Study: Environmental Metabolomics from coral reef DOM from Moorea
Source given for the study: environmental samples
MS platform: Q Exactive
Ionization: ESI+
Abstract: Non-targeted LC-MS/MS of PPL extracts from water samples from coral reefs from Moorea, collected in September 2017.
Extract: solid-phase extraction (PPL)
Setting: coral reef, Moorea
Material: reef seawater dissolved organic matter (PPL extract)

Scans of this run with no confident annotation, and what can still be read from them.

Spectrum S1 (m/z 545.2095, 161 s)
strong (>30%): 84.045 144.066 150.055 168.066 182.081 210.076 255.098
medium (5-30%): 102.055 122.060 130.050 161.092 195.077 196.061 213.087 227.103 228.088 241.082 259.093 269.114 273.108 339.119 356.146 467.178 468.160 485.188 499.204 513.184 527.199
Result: Best ion formula, uncertain: C22H33N4O12+. Confidence 0.89.
Peaks: 84.045 = C4H6NO+; 102.055 = C4H8NO2+; 122.060 = C7H8NO+; 130.050 = C5H8NO3+; 144.066 = C6H10NO3+; 150.055 = C8H8NO2+; 161.092 = C6H13N2O3+; 168.066 = C8H10NO3+; 182.081 = C9H12NO3+; 195.077 = C9H11N2O3+; 196.061 = C9H10NO4+; 210.076 = C10H12NO4+; 213.087 = C9H13N2O4+; 227.103 = C10H15N2O4+; 228.088 = C10H14NO5+; 241.082 = C10H13N2O5+; 255.098 = C11H15N2O5+; 259.093 = C10H15N2O6+; 269.114 = C12H17N2O5+; 273.108 = C11H17N2O6+; 339.119 = C15H19N2O7+; 356.146 = C15H22N3O7+; 467.178 = C20H27N4O9+ (loss of C2H6O3); 485.188 = C20H29N4O10+ (loss of C2H4O2); 499.204 = C21H31N4O10+ (loss of CH2O2); 513.184 = C21H29N4O11+ (loss of CH4O); 527.199 = C22H31N4O11+ (loss of H2O)

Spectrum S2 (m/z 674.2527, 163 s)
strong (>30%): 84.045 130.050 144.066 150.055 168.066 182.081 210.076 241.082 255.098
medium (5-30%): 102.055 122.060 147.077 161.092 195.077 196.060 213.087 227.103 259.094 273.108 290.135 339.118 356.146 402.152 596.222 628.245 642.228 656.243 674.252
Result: C27H40N5O15+; most likely C27H39N5O15 as [M+H]+. No structure assigned. Confidence 0.75.
Peaks: 84.045 = C4H6NO+; 102.055 = C4H8NO2+; 122.060 = C7H8NO+; 130.050 = C5H8NO3+; 144.066 = C6H10NO3+; 147.077 = C5H11N2O3+; 150.055 = C8H8NO2+; 161.092 = C6H13N2O3+; 168.066 = C8H10NO3+; 182.081 = C9H12NO3+; 195.077 = C9H11N2O3+; 196.060 = C9H10NO4+; 210.076 = C10H12NO4+; 213.087 = C9H13N2O4+; 227.103 = C10H15N2O4+; 241.082 = C10H13N2O5+; 255.098 = C11H15N2O5+; 273.108 = C11H17N2O6+; 290.135 = C11H20N3O6+; 356.146 = C15H22N3O7+; 402.152 = C16H24N3O9+; 642.228 = C26H36N5O14+ (loss of CH4O); 656.243 = C27H38N5O14+ (loss of H2O); 674.252 = precursor

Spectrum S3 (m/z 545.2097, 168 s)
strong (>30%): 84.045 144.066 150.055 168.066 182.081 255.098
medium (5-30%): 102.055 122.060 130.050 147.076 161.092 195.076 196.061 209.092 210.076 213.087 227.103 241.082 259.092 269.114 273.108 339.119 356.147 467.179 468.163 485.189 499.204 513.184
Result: Best ion formula, uncertain: C22H33N4O12+. Confidence 0.89.
Peaks: 84.045 = C4H6NO+; 102.055 = C4H8NO2+; 122.060 = C7H8NO+; 130.050 = C5H8NO3+; 144.066 = C6H10NO3+; 147.076 = C5H11N2O3+; 150.055 = C8H8NO2+; 161.092 = C6H13N2O3+; 168.066 = C8H10NO3+; 182.081 = C9H12NO3+; 195.076 = C9H11N2O3+; 196.061 = C9H10NO4+; 209.092 = C10H13N2O3+; 210.076 = C10H12NO4+; 213.087 = C9H13N2O4+; 227.103 = C10H15N2O4+; 241.082 = C10H13N2O5+; 255.098 = C11H15N2O5+; 259.092 = C10H15N2O6+; 269.114 = C12H17N2O5+; 273.108 = C11H17N2O6+; 339.119 = C15H19N2O7+; 356.147 = C15H22N3O7+; 467.179 = C20H27N4O9+ (loss of C2H6O3); 485.189 = C20H29N4O10+ (loss of C2H4O2); 499.204 = C21H31N4O10+ (loss of CH2O2); 513.184 = C21H29N4O11+ (loss of CH4O)

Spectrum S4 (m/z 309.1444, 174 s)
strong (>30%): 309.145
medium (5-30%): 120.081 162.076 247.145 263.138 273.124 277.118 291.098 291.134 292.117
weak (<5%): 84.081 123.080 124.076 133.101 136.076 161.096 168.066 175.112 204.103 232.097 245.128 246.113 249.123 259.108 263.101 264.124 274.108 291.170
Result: C15H21N2O5+; most likely C15H20N2O5 as [M+H]+. No structure assigned. Confidence 0.81.
Peaks: 84.081 = C5H10N+; 120.081 = C8H10N+; 123.080 = C8H11O+; 124.076 = C7H10NO+; 133.101 = C10H13+; 136.076 = C8H10NO+; 161.096 = C11H13O+; 162.076 = C6H12NO4+; 168.066 = C8H10NO3+; 175.112 = C12H15O+; 204.103 = C12H14NO2+; 232.097 = C13H14NO3+ (loss of C2H7NO2); 245.128 = C14H17N2O2+ (loss of CH2O2 + H2O); 246.113 = C14H16NO3+ (loss of CH5NO2); 247.145 = C14H19N2O2+ (loss of CH2O3); 249.123 = C13H17N2O3+ (loss of C2H4O2); 259.108 = C14H15N2O3+ (loss of CH6O2); 263.138 = C14H19N2O3+ (loss of CH2O2); 264.124 = C14H18NO4+ (loss of CH3NO); 273.124 = C15H17N2O3+ (loss of 2 H2O); 274.108 = C15H16NO4+ (loss of H2O + NH3); 277.118 = C14H17N2O4+ (loss of CH4O); 291.134 = C15H19N2O4+ (loss of H2O); 309.145 = precursor

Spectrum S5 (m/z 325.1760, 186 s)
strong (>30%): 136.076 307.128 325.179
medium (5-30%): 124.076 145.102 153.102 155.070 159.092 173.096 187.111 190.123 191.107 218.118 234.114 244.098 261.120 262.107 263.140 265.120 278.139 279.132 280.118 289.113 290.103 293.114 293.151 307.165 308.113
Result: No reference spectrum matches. No formula scored well. Mass differences fit H2O to 307.165, CH4O to 293.151, C2H7N to 280.118, C3H9NO2 to 234.114. Low-mass fragments fit 159.092 C10H11N2+, 155.070 C8H11O3+, 153.102 C8H13N2O+, 145.102 C11H13+, 136.076 C8H10NO+, 124.076 C7H10NO+.

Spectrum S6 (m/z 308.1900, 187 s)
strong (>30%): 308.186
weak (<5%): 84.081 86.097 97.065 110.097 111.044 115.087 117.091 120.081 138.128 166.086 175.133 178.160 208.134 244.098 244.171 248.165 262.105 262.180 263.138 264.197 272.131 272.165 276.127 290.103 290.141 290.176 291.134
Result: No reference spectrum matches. No formula scored well. Low-mass fragments fit 138.128 C9H16N+, 120.081 C8H10N+, 117.091 C6H13O2+, 110.097 C7H12N+, 97.065 C6H9O+, 86.097 C5H12N+, 84.081 C5H10N+.

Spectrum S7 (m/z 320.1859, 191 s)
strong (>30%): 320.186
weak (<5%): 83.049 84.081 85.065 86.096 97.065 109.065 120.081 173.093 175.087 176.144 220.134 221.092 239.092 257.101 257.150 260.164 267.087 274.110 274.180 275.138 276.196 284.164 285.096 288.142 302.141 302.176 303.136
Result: Ion formula C18H26NO4+; adduct and structure open.

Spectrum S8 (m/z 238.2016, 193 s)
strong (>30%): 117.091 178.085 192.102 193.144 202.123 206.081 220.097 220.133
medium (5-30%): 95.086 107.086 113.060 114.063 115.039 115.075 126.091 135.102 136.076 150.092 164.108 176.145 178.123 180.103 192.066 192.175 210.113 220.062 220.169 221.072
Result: Best ion formula, uncertain: C11H28NO4+. This scan alone may not settle the call.

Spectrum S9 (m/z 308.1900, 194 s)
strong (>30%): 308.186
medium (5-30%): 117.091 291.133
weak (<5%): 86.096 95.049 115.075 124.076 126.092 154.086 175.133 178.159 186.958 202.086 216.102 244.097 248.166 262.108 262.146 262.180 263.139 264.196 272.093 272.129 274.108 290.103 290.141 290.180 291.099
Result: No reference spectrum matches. No formula scored well. Mass differences fit H2O to 290.180. Low-mass fragments fit 117.091 C6H13O2+, 115.075 C6H11O2+, 95.049 C6H7O+, 86.096 C5H12N+.

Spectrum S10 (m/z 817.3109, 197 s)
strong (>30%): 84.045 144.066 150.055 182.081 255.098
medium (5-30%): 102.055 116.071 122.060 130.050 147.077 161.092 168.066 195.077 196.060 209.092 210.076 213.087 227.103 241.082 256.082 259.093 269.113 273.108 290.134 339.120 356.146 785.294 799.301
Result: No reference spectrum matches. No formula scored well. Low-mass fragments fit 168.066 C8H10NO3+, 161.092 C6H13N2O3+, 147.077 C5H11N2O3+, 144.066 C6H10NO3+, 130.050 C5H8NO3+, 122.060 C7H8NO+, 116.071 C5H10NO2+, 102.055 C4H8NO2+, 84.045 C4H6NO+.

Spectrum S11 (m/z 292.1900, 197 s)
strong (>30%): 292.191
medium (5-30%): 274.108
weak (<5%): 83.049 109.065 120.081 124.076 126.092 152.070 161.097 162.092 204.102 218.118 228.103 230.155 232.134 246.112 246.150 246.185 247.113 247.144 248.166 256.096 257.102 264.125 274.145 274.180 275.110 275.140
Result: Best ion formula, uncertain: C17H26NO3+. This scan alone may not settle the call.

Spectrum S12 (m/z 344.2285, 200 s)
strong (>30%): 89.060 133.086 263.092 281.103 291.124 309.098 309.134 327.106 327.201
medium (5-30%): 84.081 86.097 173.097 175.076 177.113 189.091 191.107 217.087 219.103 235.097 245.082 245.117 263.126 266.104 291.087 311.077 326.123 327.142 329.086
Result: Ion formula C14H34NO8+; adduct and structure open.

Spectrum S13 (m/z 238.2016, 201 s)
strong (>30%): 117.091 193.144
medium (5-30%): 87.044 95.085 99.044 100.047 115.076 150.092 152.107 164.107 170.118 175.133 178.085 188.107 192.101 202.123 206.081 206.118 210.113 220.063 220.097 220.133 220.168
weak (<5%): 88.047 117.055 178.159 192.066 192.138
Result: C11H28NO4+; most likely C11H24O4 as [M+NH4]+. No structure assigned. This scan alone may not settle the call. Confidence 0.81.
Peaks: 87.044 = C4H7O2+; 95.085 = C7H11+; 99.044 = C5H7O2+; 115.076 = C6H11O2+; 117.055 = C5H9O3+; 117.091 = C6H13O2+; 175.133 = C9H19O3+ (loss of C2H9NO); 193.144 = C9H21O4+ (loss of C2H7N)

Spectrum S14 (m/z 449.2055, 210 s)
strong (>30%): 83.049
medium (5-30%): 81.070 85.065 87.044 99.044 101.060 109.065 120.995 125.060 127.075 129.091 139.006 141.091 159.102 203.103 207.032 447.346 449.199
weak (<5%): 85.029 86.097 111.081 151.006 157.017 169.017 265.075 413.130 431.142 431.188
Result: Best ion formula, uncertain: C17H37O11S+. Confidence 0.68.
Ranked candidates for C17H36O11S [M+H]+: 0.10 CC(O)COCC(COCC(C)O)(COCC(C)O)COCC(O)CS(=O)(=O)O (in silico); 0.90 not listed
Peaks: 81.070 = C6H9+; 83.049 = C5H7O+; 85.065 = C5H9O+; 87.044 = C4H7O2+; 99.044 = C5H7O2+; 101.060 = C5H9O2+; 109.065 = C7H9O+; 120.995 = C3H5O3S+; 125.060 = C7H9O2+; 127.075 = C7H11O2+; 129.091 = C7H13O2+; 139.006 = C3H7O4S+; 141.091 = C8H13O2+; 151.006 = C4H7O4S+; 157.017 = C3H9O5S+; 159.102 = C8H15O3+; 207.032 = C7H11O5S+

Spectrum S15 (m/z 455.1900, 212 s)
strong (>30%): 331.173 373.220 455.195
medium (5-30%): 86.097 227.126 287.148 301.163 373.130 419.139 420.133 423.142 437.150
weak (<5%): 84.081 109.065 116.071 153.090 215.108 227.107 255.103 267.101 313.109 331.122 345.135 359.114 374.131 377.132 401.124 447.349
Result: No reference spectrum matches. No formula scored well. Low-mass fragments fit 116.071 C5H10NO2+, 109.065 C7H9O+, 86.097 C5H12N+, 84.081 C5H10N+.

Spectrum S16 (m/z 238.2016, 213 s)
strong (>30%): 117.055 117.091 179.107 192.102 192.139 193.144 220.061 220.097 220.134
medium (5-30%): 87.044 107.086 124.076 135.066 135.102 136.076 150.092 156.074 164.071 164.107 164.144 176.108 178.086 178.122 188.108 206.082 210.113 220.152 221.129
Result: Best ion formula, uncertain: C11H28NO4+. This scan alone may not settle the call.

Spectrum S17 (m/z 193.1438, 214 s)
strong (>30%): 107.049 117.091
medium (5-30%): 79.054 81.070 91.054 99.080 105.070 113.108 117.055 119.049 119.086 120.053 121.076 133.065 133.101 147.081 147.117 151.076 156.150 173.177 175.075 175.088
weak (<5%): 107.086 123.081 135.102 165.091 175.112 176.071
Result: C9H21O4+; most likely C9H20O4 as [M+H]+. No structure assigned. This scan alone may not settle the call. Confidence 0.91.
Ranked candidates for C9H20O4 [M+H]+: 0.06 3-[3-(3-hydroxypropoxy)propoxy]propan-1-ol, OCCCOCCCOCCCO; 0.06 1-[2-(2-hydroxypropoxy)propoxy]propan-2-ol, CC(O)COCC(C)OCC(C)O; 0.04 2-[2-(2-hydroxypropoxy)propoxy]propan-1-ol, CC(O)COC(C)COC(C)CO; 0.03 2-[1-(2-hydroxypropoxy)propan-2-yloxy]propan-1-ol, CC(O)COCC(C)OC(C)CO; 0.81 not listed
Peaks: 79.054 = C6H7+; 81.070 = C6H9+; 91.054 = C7H7+; 99.080 = C6H11O+ (loss of C3H10O3); 105.070 = C8H9+ (loss of CH12O4); 107.086 = C8H11+ (loss of CH10O4); 117.091 = C6H13O2+ (loss of C3H8O2); 123.081 = C8H11O+ (loss of CH10O3); 135.102 = C6H15O3+ (loss of C3H6O)

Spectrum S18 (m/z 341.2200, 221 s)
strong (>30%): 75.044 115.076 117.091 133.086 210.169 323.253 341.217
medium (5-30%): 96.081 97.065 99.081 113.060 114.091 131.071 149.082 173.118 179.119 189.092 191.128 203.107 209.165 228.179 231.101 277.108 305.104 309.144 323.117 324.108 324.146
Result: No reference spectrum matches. No formula scored well. Low-mass fragments fit 133.086 C6H13O3+, 131.071 C6H11O3+, 117.091 C6H13O2+, 115.076 C6H11O2+, 114.091 C6H12NO+, 113.060 C6H9O2+, 99.081 C6H11O+, 97.065 C6H9O+, 96.081 C6H10N+, 75.044 C3H7O2+.

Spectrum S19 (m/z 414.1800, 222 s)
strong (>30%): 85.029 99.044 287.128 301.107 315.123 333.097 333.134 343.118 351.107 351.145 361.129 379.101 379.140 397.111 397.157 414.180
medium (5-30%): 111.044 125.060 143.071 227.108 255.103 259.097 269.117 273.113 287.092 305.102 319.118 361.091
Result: Reads as metal adduct ion. Confidence 0.75.
